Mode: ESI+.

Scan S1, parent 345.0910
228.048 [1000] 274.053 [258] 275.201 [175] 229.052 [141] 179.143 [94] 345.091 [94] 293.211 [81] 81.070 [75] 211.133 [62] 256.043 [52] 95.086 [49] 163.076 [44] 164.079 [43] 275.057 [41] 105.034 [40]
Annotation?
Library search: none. Ranked ion formulas (unconfirmed): C17H17N2O4S+ (65% of fragment height). Small ions: 81.070 C6H9+. RT 4.0 min.

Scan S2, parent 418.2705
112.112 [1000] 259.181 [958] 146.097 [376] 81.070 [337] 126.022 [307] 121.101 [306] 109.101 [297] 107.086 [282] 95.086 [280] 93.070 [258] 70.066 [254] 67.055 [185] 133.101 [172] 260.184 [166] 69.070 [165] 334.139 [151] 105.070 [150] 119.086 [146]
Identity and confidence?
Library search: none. Ranked ion formulas (unconfirmed): C23H36N3O4+ (87% of fragment height). Top candidate: [M+H]+ of C23H35N3O4. If C23H36N3O4+: main product ions: 259.181 C16H23N2O+, 146.097 C10H12N+, 133.101 C10H13+, 119.086 C9H11+, 112.112 C7H14N+, 109.101 C8H13+, 107.086 C8H11+, 105.070 C8H9+, 95.086 C7H11+, 93.070 C7H9+, 81.070 C6H9+, 70.066 C4H8N+, 69.070 C5H9+, 67.055 C5H7+. RT 4.0 min.

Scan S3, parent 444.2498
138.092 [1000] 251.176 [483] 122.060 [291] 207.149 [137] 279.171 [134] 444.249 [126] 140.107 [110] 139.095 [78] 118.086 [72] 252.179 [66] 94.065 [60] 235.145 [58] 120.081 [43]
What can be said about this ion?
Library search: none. Ranked ion formulas (unconfirmed): C24H34N3O5+ (89% of fragment height). Top candidate: [M+H]+ of C24H33N3O5. If C24H34N3O5+: peaks explained: 279.171 C15H23N2O3+, 251.176 C14H23N2O2+, 235.145 C13H19N2O2+, 207.149 C12H19N2O+, 140.107 C8H14NO+, 138.092 C8H12NO+, 122.060 C7H8NO+, 120.081 C8H10N+, 118.086 C5H12NO2+, 94.065 C6H8N+. RT 4.0 min.

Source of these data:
Species: Mus musculus
MS platform: Q Exactive
Preparation in this study: Feces extracted with cold 50% methanol (10 uL per mg), bead homogenized. UHPLC Kinetex C18, water/acetonitrile with 0.1% formic acid, 10 min gradient, Q Exactive, positive ESI, DDA.
Study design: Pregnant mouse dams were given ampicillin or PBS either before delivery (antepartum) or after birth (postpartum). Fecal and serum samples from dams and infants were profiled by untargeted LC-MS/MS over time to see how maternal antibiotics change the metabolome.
Material: feces
Method: C18 positive mode DDA Q Exactive
Dataset: Maternal Infant Mouse Antibiotics
Keywords: antibiotics, milk
Accession: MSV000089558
